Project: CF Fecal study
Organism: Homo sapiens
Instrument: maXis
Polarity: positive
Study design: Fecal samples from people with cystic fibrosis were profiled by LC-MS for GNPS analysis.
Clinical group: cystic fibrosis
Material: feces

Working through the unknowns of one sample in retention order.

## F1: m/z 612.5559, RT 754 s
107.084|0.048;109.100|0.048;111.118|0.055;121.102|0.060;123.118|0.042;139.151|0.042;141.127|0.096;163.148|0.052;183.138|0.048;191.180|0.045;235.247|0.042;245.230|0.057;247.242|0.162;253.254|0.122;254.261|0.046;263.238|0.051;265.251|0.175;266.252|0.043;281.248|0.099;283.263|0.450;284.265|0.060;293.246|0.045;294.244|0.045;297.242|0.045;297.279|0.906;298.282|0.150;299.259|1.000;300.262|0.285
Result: Peaks explained: 299.259 C18H35O3+, 297.279 C19H37O2+, 283.263 C18H35O2+. Likely formula C37H70O5 ([M+NH4]+, ion C37H74NO5+).

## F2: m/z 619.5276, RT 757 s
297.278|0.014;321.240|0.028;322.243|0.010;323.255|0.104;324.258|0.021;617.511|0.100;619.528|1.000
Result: Peaks explained: 323.255 C18H36NaO3+, 321.240 C18H34NaO3+, 297.278 C19H37O2+. Ion formula probably C37H72NaO5+.

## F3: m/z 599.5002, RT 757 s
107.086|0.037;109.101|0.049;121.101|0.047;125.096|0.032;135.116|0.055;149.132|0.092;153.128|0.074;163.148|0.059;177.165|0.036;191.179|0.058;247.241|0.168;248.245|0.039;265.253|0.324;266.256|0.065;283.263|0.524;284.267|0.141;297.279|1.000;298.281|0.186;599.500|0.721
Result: Likely formula C37H68O4 ([M+Na]+, ion C37H68NaO4+). This scan alone may not settle the call.
Ranked candidates for C37H68O4 [M+Na]+: CCCCCC=CCC=CCCCCCCCC(=O)OC(C)COC(=O)CCCCCCCCCCCCCCC (11%); [(Z)-octadec-9-enoyl]oxymethyl (Z)-octadec-9-enoate, CCCCCCCCC=CCCCCCCCC(=O)OCOC(=O)CCCCCCCC=CCCCCCCCC (3%); 3-hexadecanoyloxypropyl (9Z,12Z)-octadeca-9,12-dienoate, CCCCCC=CCC=CCCCCCCCC(=O)OCCCOC(=O)CCCCCCCCCCCCCCC (3%); other (83%)

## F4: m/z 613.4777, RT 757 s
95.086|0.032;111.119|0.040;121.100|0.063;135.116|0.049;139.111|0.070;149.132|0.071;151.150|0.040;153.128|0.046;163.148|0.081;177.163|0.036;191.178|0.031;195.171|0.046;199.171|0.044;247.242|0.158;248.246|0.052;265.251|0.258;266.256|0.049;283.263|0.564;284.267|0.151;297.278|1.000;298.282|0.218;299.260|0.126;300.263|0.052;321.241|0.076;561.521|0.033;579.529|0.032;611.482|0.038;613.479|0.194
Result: Small ions: 163.148 C12H19+, 149.132 C11H17+, 121.100 C9H13+.

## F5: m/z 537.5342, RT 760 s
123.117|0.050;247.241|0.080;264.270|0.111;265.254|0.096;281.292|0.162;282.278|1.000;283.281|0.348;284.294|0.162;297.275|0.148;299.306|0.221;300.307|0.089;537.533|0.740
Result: Main product ions: 299.306 C18H39N2O+, 284.294 C18H38NO+, 282.278 C18H36NO+, 265.254 C18H33O+, 264.270 C18H34N+, 247.241 C18H31+. [M+H]+ of C34H68N2O2; a weak lead is N-[2-(hexadecanoylamino)ethyl]hexadecanamide, CCCCCCCCCCCCCCCC(=O)NCCNC(=O)CCCCCCCCCCCCCCC or something close to it. Likely class: Fatty Acyls.
Ranked candidates for C34H68N2O2 [M+H]+: N-[2-(hexadecanoylamino)ethyl]hexadecanamide, CCCCCCCCCCCCCCCC(=O)NCCNC(=O)CCCCCCCCCCCCCCC (65%); other (35%)

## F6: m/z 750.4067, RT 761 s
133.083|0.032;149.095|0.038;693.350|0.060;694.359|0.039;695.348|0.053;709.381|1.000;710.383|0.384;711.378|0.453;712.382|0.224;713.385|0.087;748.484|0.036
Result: Formula candidates: C39H60NO13+, score 0.19.

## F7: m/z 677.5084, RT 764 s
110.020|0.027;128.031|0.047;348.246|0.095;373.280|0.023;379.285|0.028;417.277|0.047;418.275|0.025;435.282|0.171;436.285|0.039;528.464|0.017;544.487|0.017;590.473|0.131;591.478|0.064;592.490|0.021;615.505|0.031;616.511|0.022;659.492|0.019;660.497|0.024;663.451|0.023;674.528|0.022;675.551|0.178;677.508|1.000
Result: Main product ions: 590.473 C34H65NNaO5+, 435.282 C22H40N2NaO5+, 128.031 C3H7NNaO3+. Likely formula C37H70N2O7 ([M+Na]+, ion C37H70N2NaO7+). Likely class: Carboxylic acids and derivatives.
Ranked candidates for C37H70N2O7 [M+Na]+: CC(C)CCCCCCCCCCCC(=O)OC(CCCCCCCCCCCC(C)C)CC(=O)NCC(=O)NC(CO)C(=O)O (48%); NAGlySer 15:0/17:0, CCCCCCCCCCCCCCC(=O)OC(CCCCCCCC)CCCCCCCC(=O)NCC(=O)NC(CO)C(=O)O (7%); CCCC(C)CCCCCCCCCC(CC(=O)NCC(=O)NC(CO)C(=O)O)OC(=O)CCCCCCCCCCCC(C)C (5%); other (40%)

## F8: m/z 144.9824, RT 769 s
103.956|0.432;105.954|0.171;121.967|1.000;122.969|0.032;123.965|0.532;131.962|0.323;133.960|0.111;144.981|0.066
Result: Reads as inorganic or metal-containing ion.

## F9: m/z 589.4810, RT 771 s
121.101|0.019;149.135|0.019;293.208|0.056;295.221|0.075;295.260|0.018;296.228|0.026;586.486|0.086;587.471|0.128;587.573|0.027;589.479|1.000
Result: Ion formula C35H66NaO5+; adduct and structure open. Another ion of the same compound would help confirm this.

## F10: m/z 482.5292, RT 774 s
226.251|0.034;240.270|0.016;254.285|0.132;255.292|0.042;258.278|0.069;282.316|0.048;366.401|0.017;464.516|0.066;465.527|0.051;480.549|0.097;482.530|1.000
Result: Peaks explained: 464.516 C32H66N+, 282.316 C19H40N+, 258.278 C16H36NO+, 254.285 C17H36N+. Likely formula C32H67NO ([M+H]+, ion C32H68NO+).
Ranked candidates for C32H67NO [M+H]+: N-hexadecylhexadecan-1-amine oxide, CCCCCCCCCCCCCCCC[NH+]([O-])CCCCCCCCCCCCCCCC (26%); CCCCCCCCCCCCCCCCCC[NH+]([O-])CCCCCCCCCCCCCC (in silico) (5%); other (69%)

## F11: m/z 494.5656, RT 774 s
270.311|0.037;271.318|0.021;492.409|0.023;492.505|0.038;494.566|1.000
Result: Ion formula probably C34H72N+.

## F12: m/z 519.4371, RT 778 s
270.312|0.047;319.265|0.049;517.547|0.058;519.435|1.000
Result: Ion formula probably C31H60NaO4+. Another ion of the same compound would help confirm this.

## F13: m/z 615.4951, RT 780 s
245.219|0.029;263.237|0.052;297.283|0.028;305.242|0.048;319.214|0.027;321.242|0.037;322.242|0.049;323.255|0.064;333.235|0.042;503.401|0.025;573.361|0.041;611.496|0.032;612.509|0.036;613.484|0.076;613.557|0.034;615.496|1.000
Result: Ion formula probably C39H67O5+. This scan alone may not settle the call.

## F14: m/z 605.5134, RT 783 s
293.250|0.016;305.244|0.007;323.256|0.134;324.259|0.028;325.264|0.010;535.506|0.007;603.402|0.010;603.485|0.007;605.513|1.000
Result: Ion formula probably C36H70NaO5+.
Ranked candidates for C36H70O5 [M+Na]+: 12-(12-hydroxyoctadecanoyloxy)octadecanoic acid, CCCCCCC(O)CCCCCCCCCCC(=O)OC(CCCCCC)CCCCCCCCCCC(=O)O (14%); 2-(18-hydroxyoctadecanoyloxy)octadecanoic acid, CCCCCCCCCCCCCCCCC(OC(=O)CCCCCCCCCCCCCCCCCO)C(=O)O (6%); 2-(12-hydroxyoctadecanoyloxy)octadecanoic acid, CCCCCCCCCCCCCCCCC(OC(=O)CCCCCCCCCCC(O)CCCCCC)C(=O)O (6%); 12-(7-hydroxyoctadecanoyloxy)octadecanoic acid, CCCCCCCCCCCC(O)CCCCCC(=O)OC(CCCCCC)CCCCCCCCCCC(=O)O (4%); 12-hydroxyoctadecanoyl 12-hydroxyoctadecanoate, CCCCCCC(O)CCCCCCCCCCC(=O)OC(=O)CCCCCCCCCCC(O)CCCCCC (3%); other (67%)

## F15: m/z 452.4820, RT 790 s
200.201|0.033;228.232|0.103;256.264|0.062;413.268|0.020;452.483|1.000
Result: Fragments: 256.264 C16H34NO+, 228.232 C14H30NO+, 200.201 C12H26NO+. [M+H]+ of C30H61NO; a weak lead is N-hexadecyltetradecanamide, CCCCCCCCCCCCCCCCNC(=O)CCCCCCCCCCCCC or something close to it.
Ranked candidates for C30H61NO [M+H]+: N-hexadecyltetradecanamide, CCCCCCCCCCCCCCCCNC(=O)CCCCCCCCCCCCC (36%); N-tetradecylhexadecanamide, CCCCCCCCCCCCCCCC(=O)NCCCCCCCCCCCCCC (20%); N-octadecyldodecanamide, CCCCCCCCCCCCCCCCCCNC(=O)CCCCCCCCCCC (19%); other (25%)

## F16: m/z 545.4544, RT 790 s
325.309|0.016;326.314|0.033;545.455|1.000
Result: Ion formula probably C33H62NaO4+. Another ion of the same compound would help confirm this.

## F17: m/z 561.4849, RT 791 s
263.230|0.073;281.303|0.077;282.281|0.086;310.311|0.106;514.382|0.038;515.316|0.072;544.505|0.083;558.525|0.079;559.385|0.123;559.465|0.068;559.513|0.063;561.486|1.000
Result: Ion formula probably C34H66NaO4+. Another ion of the same compound would help confirm this.

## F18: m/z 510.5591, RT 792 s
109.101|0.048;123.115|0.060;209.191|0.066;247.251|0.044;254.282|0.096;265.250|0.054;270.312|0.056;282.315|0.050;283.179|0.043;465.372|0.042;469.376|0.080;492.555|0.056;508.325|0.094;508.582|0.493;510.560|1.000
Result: Ion formula probably C34H72NO+. This scan alone may not settle the call.

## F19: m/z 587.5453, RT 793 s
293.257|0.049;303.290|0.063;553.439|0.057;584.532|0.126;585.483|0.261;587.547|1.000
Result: Ion formula probably C36H72N2NaO2+. Another ion of the same compound would help confirm this.
